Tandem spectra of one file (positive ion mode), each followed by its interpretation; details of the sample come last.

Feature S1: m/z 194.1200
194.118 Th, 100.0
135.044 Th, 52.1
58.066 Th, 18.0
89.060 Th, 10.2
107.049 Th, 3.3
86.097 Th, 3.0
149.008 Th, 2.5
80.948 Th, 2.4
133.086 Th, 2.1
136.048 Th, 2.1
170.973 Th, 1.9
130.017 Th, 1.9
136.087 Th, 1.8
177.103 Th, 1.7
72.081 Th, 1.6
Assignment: Fragments: 135.044 C8H7O2+, 107.049 C7H7O+, 86.097 C5H12N+, 58.066 C3H8N+. C11H16NO2+; most likely C11H15NO2 as [M+H]+. No structure assigned. RT 27 s.
Possible structures for C11H15NO2 [M+H]+ (probability): 0.20 Butyl 4-aminobenzoate, CCCCOC(=O)c1ccc(N)cc1; 0.04 pentyl pyridine-4-carboxylate, CCCCCOC(=O)c1ccncc1; 0.76 none of these

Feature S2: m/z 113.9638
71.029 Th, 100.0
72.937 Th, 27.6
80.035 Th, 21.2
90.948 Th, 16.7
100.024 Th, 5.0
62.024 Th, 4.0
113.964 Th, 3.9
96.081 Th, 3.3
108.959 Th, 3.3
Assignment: Reads as iron adduct ion (FeC2H4NO+). This scan alone may not settle the call. RT 28 s.

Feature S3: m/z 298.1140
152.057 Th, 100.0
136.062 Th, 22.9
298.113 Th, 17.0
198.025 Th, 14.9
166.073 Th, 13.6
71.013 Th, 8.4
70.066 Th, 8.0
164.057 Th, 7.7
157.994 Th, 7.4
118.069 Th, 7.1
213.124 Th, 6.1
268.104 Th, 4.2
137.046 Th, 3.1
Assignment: Tentative composition C11H16N5O5+. This scan alone may not settle the call. RT 28 s.

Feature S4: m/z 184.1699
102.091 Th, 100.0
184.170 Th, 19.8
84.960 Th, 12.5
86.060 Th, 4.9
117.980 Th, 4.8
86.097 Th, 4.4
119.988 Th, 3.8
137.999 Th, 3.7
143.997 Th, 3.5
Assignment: C11H22NO+; most likely C11H21NO as [M+H]+. No structure assigned. RT 28 s.

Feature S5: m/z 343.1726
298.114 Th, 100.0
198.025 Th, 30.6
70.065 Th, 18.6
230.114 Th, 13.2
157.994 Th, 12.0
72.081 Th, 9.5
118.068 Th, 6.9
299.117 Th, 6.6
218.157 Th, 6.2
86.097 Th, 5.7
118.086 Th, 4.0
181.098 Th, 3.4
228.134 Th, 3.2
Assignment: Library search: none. Formula: undetermined. Precursor loses C2H7N to 298.114. Low-mass fragments fit 86.097 C5H12N+, 72.081 C4H10N+, 70.065 C4H8N+. RT 29 s.

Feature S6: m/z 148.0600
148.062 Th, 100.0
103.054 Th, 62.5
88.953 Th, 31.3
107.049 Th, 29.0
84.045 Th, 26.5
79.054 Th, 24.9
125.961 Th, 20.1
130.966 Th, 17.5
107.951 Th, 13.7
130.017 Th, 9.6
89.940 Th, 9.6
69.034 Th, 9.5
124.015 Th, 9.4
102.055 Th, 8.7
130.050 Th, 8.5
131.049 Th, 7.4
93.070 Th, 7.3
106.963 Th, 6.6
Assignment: The ion is C5H10NO4+. Much of the strong signal is not assigned to this ion. RT 29 s.

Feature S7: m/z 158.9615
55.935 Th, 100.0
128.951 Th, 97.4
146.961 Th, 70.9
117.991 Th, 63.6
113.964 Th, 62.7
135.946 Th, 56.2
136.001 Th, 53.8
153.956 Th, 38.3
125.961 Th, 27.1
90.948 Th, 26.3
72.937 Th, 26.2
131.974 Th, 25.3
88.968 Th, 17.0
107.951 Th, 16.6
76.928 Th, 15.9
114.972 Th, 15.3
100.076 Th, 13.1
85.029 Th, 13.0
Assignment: Reads as inorganic or metal-containing ion. RT 29 s.

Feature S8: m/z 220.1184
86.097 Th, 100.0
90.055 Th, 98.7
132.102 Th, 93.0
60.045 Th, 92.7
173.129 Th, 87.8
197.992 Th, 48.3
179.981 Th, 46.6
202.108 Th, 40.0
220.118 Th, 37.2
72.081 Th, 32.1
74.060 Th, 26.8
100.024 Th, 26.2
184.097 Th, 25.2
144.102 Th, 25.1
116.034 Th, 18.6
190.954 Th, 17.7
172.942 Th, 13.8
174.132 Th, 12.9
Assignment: Main product ions: 132.102 C6H14NO2+, 90.055 C3H8NO2+, 86.097 C5H12N+, 60.045 C2H6NO+. [M+H]+ of C9H17NO5; best candidate, uncertain: pantothenic acid, CC(C)(CO)C(O)C(=O)NCCC(=O)O. RT 30 s.
Possible structures for C9H17NO5 [M+H]+ (probability): 0.57 pantothenic acid, CC(C)(CO)C(O)C(=O)NCCC(=O)O; 0.43 none of these

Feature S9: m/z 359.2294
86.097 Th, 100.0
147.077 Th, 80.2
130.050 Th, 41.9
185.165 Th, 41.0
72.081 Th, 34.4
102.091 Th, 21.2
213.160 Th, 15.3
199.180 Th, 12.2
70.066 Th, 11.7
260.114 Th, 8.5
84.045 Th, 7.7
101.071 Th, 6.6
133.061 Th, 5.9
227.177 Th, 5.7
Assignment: C16H31N4O5+; most likely C16H30N4O5 as [M+H]+. No structure assigned. Class: Polypeptides. RT 30 s.

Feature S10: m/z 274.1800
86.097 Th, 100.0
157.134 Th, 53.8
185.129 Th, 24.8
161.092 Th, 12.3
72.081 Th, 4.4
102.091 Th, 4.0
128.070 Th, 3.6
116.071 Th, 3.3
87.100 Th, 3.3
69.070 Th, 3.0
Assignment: Tentative composition C17H24NO2+. This scan alone may not settle the call. RT 31 s.

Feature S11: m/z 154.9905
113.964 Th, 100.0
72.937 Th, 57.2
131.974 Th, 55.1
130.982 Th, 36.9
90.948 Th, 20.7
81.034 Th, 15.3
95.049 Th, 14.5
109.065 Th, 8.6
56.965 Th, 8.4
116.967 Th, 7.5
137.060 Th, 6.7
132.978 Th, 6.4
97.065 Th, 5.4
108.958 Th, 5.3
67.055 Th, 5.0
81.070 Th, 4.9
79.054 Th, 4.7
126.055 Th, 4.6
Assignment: Reads as iron adduct ion (FeC4H7N2O+). RT 31 s.

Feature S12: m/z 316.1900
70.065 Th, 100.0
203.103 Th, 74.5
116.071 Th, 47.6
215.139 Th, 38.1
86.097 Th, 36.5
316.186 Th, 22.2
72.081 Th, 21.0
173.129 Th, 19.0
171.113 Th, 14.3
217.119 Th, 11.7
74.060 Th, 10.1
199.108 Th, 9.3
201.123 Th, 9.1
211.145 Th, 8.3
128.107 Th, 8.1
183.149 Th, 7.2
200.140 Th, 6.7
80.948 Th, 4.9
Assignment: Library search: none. Formula: undetermined. Low-mass fragments fit 116.071 C5H10NO2+, 86.097 C5H12N+, 70.065 C4H8N+. RT 32 s.

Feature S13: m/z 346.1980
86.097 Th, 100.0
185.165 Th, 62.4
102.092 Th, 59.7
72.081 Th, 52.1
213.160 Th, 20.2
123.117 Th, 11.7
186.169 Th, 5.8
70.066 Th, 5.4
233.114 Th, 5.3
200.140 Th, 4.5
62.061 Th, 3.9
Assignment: C15H28N3O6+; most likely C15H27N3O6 as [M+H]+. No structure assigned. This scan alone may not settle the call. RT 33 s.
Possible structures for C15H27N3O6 [M+H]+ (probability): 0.39 Glu-Val-Val, CC(C)C(NC(=O)C(NC(=O)C(N)CCC(=O)O)C(C)C)C(=O)O; 0.04 Leu-Asp-Val, CC(C)CC(N)C(=O)NC(CC(=O)O)C(=O)NC(C(=O)O)C(C)C; 0.04 Asp-Leu-Val, CC(C)CC(NC(=O)C(N)CC(=O)O)C(=O)NC(C(=O)O)C(C)C; 0.53 none of these

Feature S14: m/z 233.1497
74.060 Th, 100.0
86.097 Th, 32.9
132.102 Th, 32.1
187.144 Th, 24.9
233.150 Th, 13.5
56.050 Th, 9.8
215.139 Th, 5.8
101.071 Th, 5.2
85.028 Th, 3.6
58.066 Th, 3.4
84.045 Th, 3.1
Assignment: Fragment formulas: 132.102 C6H14NO2+, 86.097 C5H12N+, 74.060 C3H8NO+. C10H21N2O4+; most likely C10H20N2O4 as [M+H]+. No structure assigned. Class: Carboxylic acids and derivatives. RT 33 s.
Possible structures for C10H20N2O4 [M+H]+ (probability): 0.30 Threonylleucine, CC(C)CC(NC(=O)C(N)C(C)O)C(=O)O; 0.10 Thr-Ile, CCC(C)C(NC(=O)C(N)C(C)O)C(=O)O; 0.60 none of these

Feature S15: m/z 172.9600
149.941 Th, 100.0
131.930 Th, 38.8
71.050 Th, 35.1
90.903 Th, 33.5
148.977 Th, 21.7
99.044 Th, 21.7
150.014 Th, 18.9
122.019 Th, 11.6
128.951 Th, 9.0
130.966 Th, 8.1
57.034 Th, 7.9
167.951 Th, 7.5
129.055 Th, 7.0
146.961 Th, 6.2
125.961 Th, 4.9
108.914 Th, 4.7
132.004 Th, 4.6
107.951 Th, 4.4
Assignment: Reads as inorganic or metal-containing ion. RT 33 s.

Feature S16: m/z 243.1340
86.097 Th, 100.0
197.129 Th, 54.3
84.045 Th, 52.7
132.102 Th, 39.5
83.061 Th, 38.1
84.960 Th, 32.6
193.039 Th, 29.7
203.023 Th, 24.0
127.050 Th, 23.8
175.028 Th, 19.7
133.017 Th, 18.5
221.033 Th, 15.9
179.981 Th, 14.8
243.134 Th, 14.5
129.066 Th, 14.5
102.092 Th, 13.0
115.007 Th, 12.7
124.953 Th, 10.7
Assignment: C11H19N2O4+; most likely C11H18N2O4 as [M+H]+. No structure assigned. RT 33 s.
Possible structures for C11H18N2O4 [M+H]+ (probability): 0.19 Pyroglutamylleucine, CC(C)CC(NC(=O)C1CCC(=O)N1)C(=O)O; 0.07 PyroglutamylIsoleucine, CCC(C)C(NC(=O)C1CCC(=O)N1)C(=O)O; 0.03 CC=C(NC=O)C(=O)NC(CC(C)C)C(=O)O (in silico); 0.71 none of these

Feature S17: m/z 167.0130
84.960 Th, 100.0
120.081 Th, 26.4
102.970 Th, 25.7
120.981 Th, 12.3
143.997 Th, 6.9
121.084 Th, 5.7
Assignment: Reads as calcium adduct ion (CaC5H7N2O2+). RT 35 s.

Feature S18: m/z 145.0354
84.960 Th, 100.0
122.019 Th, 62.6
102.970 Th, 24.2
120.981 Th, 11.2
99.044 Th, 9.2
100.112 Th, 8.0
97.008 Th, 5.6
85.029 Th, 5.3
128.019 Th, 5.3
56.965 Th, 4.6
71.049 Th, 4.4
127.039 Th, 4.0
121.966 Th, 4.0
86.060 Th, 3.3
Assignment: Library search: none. Formula: undetermined. Low-mass fragments fit 85.029 C4H5O2+. RT 35 s.

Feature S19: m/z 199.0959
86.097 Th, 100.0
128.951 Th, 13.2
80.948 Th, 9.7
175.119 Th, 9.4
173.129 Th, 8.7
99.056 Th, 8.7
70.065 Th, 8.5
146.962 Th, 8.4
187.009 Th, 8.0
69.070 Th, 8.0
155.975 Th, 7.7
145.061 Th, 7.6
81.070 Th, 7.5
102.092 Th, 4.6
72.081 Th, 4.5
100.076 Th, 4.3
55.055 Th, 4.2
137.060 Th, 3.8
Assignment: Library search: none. Formula: undetermined. Low-mass fragments fit 145.061 C5H9N2O3+, 70.065 C4H8N+, 69.070 C5H9+. RT 35 s.

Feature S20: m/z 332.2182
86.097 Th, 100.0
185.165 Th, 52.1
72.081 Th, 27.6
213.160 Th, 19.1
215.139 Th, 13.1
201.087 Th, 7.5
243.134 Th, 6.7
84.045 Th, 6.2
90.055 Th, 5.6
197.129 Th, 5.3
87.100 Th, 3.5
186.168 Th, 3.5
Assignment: Tentatively Leu-Val-Thr, CC(C)CC(N)C(=O)NC(C(=O)NC(C(=O)O)C(C)O)C(C)C or a related isomer (C15H29N3O5, [M+H]+). RT 36 s.
Possible structures for C15H29N3O5 [M+H]+ (probability): 0.09 Leu-Val-Thr, CC(C)CC(N)C(=O)NC(C(=O)NC(C(=O)O)C(C)O)C(C)C; 0.05 Val-Leu-Thr, CC(C)CC(NC(=O)C(N)C(C)C)C(=O)NC(C(=O)O)C(C)O; 0.04 Ile-Val-Thr, CCC(C)C(N)C(=O)NC(C(=O)NC(C(=O)O)C(C)O)C(C)C; 0.82 none of these

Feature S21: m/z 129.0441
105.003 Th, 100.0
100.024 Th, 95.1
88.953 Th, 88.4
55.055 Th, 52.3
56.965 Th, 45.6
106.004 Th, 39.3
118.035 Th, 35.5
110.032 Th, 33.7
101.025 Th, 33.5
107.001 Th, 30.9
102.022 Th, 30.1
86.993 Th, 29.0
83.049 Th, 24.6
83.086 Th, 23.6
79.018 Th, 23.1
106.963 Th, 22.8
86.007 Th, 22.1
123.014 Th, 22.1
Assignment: Tentative composition C8H5N2+. May be an in-source fragment. Much of the strong signal is not assigned to this ion. RT 36 s.

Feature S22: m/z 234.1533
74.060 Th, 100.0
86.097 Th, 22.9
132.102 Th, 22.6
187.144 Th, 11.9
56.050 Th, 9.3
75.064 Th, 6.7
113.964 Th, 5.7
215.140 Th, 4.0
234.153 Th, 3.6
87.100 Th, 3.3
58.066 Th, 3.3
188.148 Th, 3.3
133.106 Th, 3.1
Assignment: Tentatively Ile-Thr, CCC(C)C(N)C(=O)NC(C(=O)O)C(C)O or a related isomer (C10H20N2O4, [M+H]+). Class: Carboxylic acids and derivatives. The selected precursor is its M+1 isotope peak. RT 37 s.

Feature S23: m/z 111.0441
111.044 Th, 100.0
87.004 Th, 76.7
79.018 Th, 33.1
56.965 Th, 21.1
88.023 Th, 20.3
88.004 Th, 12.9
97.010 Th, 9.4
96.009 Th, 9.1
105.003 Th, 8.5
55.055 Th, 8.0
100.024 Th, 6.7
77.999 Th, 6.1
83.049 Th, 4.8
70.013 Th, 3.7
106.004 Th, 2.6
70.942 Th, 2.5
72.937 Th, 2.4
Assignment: The ion is C6H7O2+. This scan alone may not settle the call. RT 38 s.

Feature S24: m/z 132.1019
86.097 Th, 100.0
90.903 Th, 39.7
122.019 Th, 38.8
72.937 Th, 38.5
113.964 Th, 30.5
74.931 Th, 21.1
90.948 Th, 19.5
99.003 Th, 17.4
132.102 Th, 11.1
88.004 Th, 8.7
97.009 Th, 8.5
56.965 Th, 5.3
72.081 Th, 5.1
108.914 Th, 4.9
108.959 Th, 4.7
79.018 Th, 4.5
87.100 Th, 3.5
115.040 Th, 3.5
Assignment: C6H14NO2+; most likely C6H13NO2 as [M+H]+. No structure assigned. Much of the strong signal is not assigned to this ion. RT 38 s.

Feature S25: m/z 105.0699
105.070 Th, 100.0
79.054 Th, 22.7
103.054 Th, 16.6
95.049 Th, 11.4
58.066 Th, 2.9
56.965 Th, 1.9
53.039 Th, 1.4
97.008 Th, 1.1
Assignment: The ion is C8H9+. RT 39 s.

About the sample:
Source given for the study: environmental samples
MS platform: Q Exactive
Preparation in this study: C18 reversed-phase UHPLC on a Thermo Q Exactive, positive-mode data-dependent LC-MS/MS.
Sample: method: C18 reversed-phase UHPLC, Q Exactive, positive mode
Data set: EMP 500 Metabolomics
Tags: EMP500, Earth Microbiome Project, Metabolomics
